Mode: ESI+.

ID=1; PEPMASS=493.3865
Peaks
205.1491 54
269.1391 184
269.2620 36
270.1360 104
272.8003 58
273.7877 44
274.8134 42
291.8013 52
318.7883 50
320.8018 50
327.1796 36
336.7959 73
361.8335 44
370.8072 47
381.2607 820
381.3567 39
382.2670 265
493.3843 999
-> C28H54NaO5+; most likely C28H54O5 as [M+Na]+. No structure assigned. A better scan would help confirm this. Observed at 572 s.
Peak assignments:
  493.3843: C28H54NaO5+ (precursor)
  381.2607: C20H38NaO5+
Possible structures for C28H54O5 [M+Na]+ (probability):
  2-ethylhexyl 6-[6-(2-ethylhexoxy)-6-oxohexoxy]hexanoate, CCCCC(CC)COC(=O)CCCCCOCCCCCC(=O)OCC(CC)CCCC 17%
  not listed 83%

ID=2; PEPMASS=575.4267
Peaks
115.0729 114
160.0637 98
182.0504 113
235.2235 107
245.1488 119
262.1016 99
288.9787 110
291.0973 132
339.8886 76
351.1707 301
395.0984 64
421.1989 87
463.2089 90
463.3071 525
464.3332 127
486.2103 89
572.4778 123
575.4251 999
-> Ion formula probably C33H60NaO6+. Observed at 582 s.

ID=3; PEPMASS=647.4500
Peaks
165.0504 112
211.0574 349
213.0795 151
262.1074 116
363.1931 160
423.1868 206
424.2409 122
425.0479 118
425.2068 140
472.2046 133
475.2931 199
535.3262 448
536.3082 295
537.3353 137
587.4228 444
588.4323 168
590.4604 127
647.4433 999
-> Ion formula probably C36H64NaO8+. A better scan would help confirm this. Observed at 568 s.

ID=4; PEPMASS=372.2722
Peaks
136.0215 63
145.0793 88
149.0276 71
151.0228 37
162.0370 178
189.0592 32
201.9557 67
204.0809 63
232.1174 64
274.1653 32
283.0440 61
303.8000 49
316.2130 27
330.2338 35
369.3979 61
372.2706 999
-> Ion formula C24H38NS+; adduct and structure open. A better scan would help confirm this. Observed at 568 s.

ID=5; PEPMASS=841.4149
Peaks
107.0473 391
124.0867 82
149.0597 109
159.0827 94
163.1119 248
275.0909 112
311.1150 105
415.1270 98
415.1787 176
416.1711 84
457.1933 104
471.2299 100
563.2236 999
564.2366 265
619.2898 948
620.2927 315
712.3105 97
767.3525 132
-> [M+H]+ of C49H60O12; best candidate, uncertain: CC(C)(C)c1cc(CCC(=O)OCC(COC(=O)CCc2ccc(O)cc2)(COC(=O)CCc2ccc(O)cc2)COC(=O)CCc2ccc(O)cc2)cc(C(C)(C)C)c1O. Class: Carboxylic acids and derivatives. Observed at 586 s.
Peak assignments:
  619.2898: C36H43O9+
  563.2236: C32H35O9+
  471.2299: C34H31O2+
  457.1933: C36H25+
  415.1787: C16H31O12+
  275.0909: C15H15O5+
  163.1119: C11H15O+
  149.0597: C9H9O2+
Possible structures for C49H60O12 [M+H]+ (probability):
  CC(C)(C)c1cc(CCC(=O)OCC(COC(=O)CCc2ccc(O)cc2)(COC(=O)CCc2ccc(O)cc2)COC(=O)CCc2ccc(O)cc2)cc(C(C)(C)C)c1O 60%
  not listed 40%

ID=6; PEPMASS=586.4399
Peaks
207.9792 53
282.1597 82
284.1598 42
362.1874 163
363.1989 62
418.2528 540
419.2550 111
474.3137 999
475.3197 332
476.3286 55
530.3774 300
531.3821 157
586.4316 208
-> C36H61NO3P+; most likely C36H60NO3P as [M+H]+. No structure assigned. Class: Benzene and substituted derivatives. Observed at 586 s.
Peak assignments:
  586.4316: C36H61NO3P+ (precursor)
  530.3774: C32H53NO3P+ (C4H8 lost)
  476.3286: C28H47NO3P+
  474.3137: C28H45NO3P+
  418.2528: C24H37NO3P+
  362.1874: C20H29NO3P+
Possible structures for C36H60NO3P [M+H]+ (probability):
  CCCCN(CCCC)P(=O)(Oc1ccc(C(C)(C)C)cc1C(C)(C)C)Oc1ccc(C(C)(C)C)cc1C(C)(C)C (in silico) 11%
  CC(C)(C)c1cc(C(C)(C)C)c(OP(N)(=O)Oc2c(C(C)(C)C)cc(C(C)(C)C)cc2C(C)(C)C)c(C(C)(C)C)c1 (in silico) 3%
  not listed 86%

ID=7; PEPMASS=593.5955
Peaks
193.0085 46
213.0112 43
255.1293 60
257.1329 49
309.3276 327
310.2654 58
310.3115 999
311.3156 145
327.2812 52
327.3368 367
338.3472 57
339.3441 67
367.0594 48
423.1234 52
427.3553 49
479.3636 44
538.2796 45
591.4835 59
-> C38H77N2O2+; most likely C38H76N2O2 as [M+H]+. No structure assigned. A better scan would help confirm this. Observed at 579 s.
Peak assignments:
  327.3368: C20H43N2O+
  310.3115: C20H40NO+
  309.3276: C20H41N2+
Possible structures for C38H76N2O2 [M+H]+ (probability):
  CCCCCCCCCCCCCCCCCC(=O)NCCNC(=O)CCCCCCCCCCCCCCCCC 31%
  CC(C)CCCCCCCCCCCCCCC(=O)NCCNC(=O)CCCCCCCCCCCCCCC(C)C 4%
  not listed 65%

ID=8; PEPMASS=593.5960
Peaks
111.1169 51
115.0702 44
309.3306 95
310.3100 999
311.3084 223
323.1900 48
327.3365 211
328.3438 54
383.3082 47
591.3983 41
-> Ion formula probably C38H77N2O2+. A better scan would help confirm this. Observed at 578 s.
Peak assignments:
  327.3365: C20H43N2O+
  310.3100: C20H40NO+
  111.1169: C8H15+
Possible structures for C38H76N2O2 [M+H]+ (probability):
  CCCCCCCCCCCCCCCCCC(=O)NCCNC(=O)CCCCCCCCCCCCCCCCC 31%
  CC(C)CCCCCCCCCCCCCCC(=O)NCCNC(=O)CCCCCCCCCCCCCCC(C)C 5%
  not listed 64%

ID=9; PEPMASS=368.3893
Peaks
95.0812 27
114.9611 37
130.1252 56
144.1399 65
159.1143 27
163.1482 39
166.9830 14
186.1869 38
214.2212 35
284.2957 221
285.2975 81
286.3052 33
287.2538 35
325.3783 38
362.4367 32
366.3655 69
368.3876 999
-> C24H50NO+; most likely C24H49NO as [M+H]+. No structure assigned. Observed at 568 s.

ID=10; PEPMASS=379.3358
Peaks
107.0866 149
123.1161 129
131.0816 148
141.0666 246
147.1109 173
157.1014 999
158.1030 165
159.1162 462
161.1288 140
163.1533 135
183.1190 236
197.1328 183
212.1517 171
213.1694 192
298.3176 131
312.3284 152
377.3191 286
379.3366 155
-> Ion formula C28H43+; adduct and structure open. A better scan would help confirm this. Some main peaks are unassigned, so the spectrum may be mixed. Observed at 553 s.

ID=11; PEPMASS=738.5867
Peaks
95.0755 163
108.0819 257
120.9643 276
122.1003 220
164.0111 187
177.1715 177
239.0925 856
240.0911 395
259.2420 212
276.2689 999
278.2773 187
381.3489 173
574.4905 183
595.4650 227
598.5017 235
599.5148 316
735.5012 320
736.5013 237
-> Ion formula probably C43H80NO8+. Observed at 560 s.
Peak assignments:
  598.5017: C35H68NO6+
  381.3489: C28H45+
  276.2689: C19H34N+
  259.2420: C19H31+
  239.0925: C12H15O5+
  108.0819: C7H10N+

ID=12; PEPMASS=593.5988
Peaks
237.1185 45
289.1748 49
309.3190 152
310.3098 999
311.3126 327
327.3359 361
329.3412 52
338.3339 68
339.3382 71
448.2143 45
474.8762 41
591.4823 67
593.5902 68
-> Ion formula probably C38H77N2O2+. A better scan would help confirm this. Observed at 577 s.
Peak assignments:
  593.5902: C38H77N2O2+ (precursor)
  339.3382: C21H43N2O+
  327.3359: C20H43N2O+
  310.3098: C20H40NO+
Possible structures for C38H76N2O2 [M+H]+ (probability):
  CCCCCCCCCCCCCCCCCC(=O)NCCNC(=O)CCCCCCCCCCCCCCCCC 31%
  CC(C)CCCCCCCCCCCCCCC(=O)NCCNC(=O)CCCCCCCCCCCCCCC(C)C 5%
  not listed 64%

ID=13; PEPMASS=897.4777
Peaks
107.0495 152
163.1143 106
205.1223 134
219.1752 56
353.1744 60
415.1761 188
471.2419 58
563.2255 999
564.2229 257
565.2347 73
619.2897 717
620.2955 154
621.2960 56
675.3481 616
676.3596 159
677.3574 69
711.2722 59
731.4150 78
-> Ion formula probably C53H69O12+. Observed at 585 s.
Peak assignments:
  731.4150: C44H59O9+
  677.3574: C36H53O12+
  675.3481: C40H51O9+
  619.2897: C36H43O9+
  563.2255: C32H35O9+
  471.2419: C20H39O12+
  415.1761: C23H27O7+
  353.1744: C22H25O4+
  219.1752: C15H23O+
  205.1223: C13H17O2+
  107.0495: C7H7O+
Possible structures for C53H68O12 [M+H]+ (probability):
  CC(C)(C)c1cc(CCC(=O)OCC(COC(=O)CCc2ccc(O)cc2)(COC(=O)CCc2ccc(O)cc2)COC(=O)CCc2cc(C(C)(C)C)c(O)c(C(C)(C)C)c2)ccc1O (in silico) 14%
  not listed 86%

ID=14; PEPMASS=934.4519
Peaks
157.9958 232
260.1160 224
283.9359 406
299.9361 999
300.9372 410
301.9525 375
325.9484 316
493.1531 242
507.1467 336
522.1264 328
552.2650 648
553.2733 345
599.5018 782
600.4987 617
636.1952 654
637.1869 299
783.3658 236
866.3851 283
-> Neutral losses: C5H8 to 866.3851. Observed at 555 s.

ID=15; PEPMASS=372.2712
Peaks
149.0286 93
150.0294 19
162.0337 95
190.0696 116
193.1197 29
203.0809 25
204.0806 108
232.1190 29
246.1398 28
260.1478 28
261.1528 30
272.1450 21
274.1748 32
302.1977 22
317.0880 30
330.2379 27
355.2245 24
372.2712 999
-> C24H38NS+; most likely C24H37NS as [M+H]+. No structure assigned. Observed at 565 s.

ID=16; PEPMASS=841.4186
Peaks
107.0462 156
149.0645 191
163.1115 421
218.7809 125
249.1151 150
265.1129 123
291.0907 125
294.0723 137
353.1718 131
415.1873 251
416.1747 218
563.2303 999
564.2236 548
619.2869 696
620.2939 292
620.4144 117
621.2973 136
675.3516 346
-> [M+H]+ of C49H60O12; best candidate, uncertain: CC(C)(C)c1cc(CCC(=O)OCC(COC(=O)CCc2ccc(O)cc2)(COC(=O)CCc2ccc(O)cc2)COC(=O)CCc2ccc(O)cc2)cc(C(C)(C)C)c1O. Class: Carboxylic acids and derivatives. A better scan would help confirm this. Observed at 586 s.
Peak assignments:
  675.3516: C40H51O9+
  619.2869: C36H43O9+
  563.2303: C32H35O9+
  415.1873: C27H27O4+
  353.1718: C22H25O4+
  291.0907: C8H19O11+
  163.1115: C11H15O+
Possible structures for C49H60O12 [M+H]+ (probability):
  CC(C)(C)c1cc(CCC(=O)OCC(COC(=O)CCc2ccc(O)cc2)(COC(=O)CCc2ccc(O)cc2)COC(=O)CCc2ccc(O)cc2)cc(C(C)(C)C)c1O 59%
  not listed 41%

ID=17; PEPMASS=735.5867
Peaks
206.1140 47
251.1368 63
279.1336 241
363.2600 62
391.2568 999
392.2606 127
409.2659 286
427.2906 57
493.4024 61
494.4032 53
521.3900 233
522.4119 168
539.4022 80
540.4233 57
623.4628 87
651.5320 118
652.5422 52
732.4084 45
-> Ion formula probably C43H79N2O7+. Observed at 587 s.
Peak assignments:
  623.4628: C35H63N2O7+
  540.4233: C31H58NO6+
  539.4022: C30H55N2O6+
  522.4119: C31H56NO5+
  521.3900: C30H53N2O5+
  494.4032: C26H56NO7+
  493.4024: C29H53N2O4+
  409.2659: C22H37N2O5+
  391.2568: C22H35N2O4+
  279.1336: C14H19N2O4+
  251.1368: C13H19N2O3+

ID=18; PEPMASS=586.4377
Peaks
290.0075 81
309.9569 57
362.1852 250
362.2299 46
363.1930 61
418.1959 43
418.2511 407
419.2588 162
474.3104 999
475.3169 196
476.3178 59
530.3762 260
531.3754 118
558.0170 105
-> C36H61NO3P+; most likely C36H60NO3P as [M+H]+. No structure assigned. Class: Benzene and substituted derivatives. Observed at 588 s.
Peak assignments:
  530.3762: C32H53NO3P+ (C4H8 lost)
  474.3104: C28H45NO3P+
  418.2511: C24H37NO3P+
  362.1852: C20H29NO3P+
Possible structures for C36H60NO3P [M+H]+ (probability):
  CCCCN(CCCC)P(=O)(Oc1ccc(C(C)(C)C)cc1C(C)(C)C)Oc1ccc(C(C)(C)C)cc1C(C)(C)C (in silico) 11%
  CC(C)(C)c1cc(C(C)(C)C)c(OP(N)(=O)Oc2c(C(C)(C)C)cc(C(C)(C)C)cc2C(C)(C)C)c(C(C)(C)C)c1 (in silico) 3%
  not listed 86%

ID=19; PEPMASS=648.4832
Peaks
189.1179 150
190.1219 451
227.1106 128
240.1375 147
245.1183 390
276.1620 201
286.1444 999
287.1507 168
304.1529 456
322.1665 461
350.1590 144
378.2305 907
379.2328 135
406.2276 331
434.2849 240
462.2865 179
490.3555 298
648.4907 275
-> Formula candidates: C35H70NO7S+ (score 0.09, explains 92%). Observed at 555 s.

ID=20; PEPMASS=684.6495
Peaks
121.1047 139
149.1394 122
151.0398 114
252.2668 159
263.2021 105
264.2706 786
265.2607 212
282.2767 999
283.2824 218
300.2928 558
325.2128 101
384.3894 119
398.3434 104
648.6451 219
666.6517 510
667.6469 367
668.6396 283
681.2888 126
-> Likely the lipid Cer 42:0;O4 (C42H85NO5, [M+H]+). Observed at 563 s.

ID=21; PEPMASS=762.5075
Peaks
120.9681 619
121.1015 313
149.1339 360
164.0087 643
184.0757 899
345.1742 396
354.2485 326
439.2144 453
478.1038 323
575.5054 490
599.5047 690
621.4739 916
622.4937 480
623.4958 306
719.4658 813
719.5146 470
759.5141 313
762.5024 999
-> Ion formula probably C43H73NO8P+. A better scan would help confirm this. Observed at 580 s.
Peak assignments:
  762.5024: C43H73NO8P+ (precursor)
  719.4658: C41H68O8P+ (C2H5N lost)
  622.4937: C37H69NO4P+
  184.0757: C12H10NO+
  121.1015: C9H13+
  120.9681: C2H2O4P+

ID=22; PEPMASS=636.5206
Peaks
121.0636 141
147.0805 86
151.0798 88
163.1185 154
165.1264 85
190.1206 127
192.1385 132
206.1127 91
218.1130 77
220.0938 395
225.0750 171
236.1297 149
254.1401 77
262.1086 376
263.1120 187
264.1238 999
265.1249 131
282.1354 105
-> Ion formula probably C38H70NO6+. Observed at 571 s.
Peak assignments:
  282.1354: C14H20NO5+
  264.1238: C14H18NO4+
  262.1086: C14H16NO4+
  254.1401: C13H20NO4+
  225.0750: C11H13O5+
  192.1385: C12H18NO+
  190.1206: C12H16NO+
  165.1264: C11H17O+
  147.0805: C10H11O+
  121.0636: C8H9O+

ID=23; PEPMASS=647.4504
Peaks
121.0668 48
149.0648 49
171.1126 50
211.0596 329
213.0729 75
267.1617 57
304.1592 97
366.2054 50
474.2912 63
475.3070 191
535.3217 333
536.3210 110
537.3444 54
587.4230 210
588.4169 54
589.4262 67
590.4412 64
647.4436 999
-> Ion formula probably C36H64NaO8+. A better scan would help confirm this. Observed at 567 s.

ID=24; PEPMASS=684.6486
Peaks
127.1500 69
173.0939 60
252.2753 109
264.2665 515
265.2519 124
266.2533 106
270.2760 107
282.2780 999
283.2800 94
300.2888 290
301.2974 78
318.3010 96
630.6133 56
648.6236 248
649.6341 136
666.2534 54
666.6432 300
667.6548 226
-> Tentatively the lipid Cer 42:0;O4 (C42H85NO5, [M+H]+). Observed at 564 s.
Peak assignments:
  666.6432: C42H84NO4+ (H2O lost)
  648.6236: C42H82NO3+ (2 H2O lost)
  630.6133: C42H80NO2+ (3 H2O lost)
  318.3010: C18H40NO3+
  300.2888: C18H38NO2+
  282.2780: C18H36NO+
  265.2519: C18H33O+
  264.2665: C18H34N+

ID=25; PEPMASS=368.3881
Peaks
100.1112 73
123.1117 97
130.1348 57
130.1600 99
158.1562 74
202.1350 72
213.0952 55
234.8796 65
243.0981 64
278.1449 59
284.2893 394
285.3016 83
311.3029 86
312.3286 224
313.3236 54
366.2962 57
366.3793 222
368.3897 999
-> Ion formula C24H50NO+; adduct and structure open. A better scan would help confirm this. Observed at 557 s.

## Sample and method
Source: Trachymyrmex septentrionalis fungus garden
MS platform: maXis
Method: C18 UHPLC, maXis Q-TOF ESI
Material: fungus garden
Extract: DCM:MeOH 2:1
Title: 20180213 NSF FGA metadata MassIVE
MassIVE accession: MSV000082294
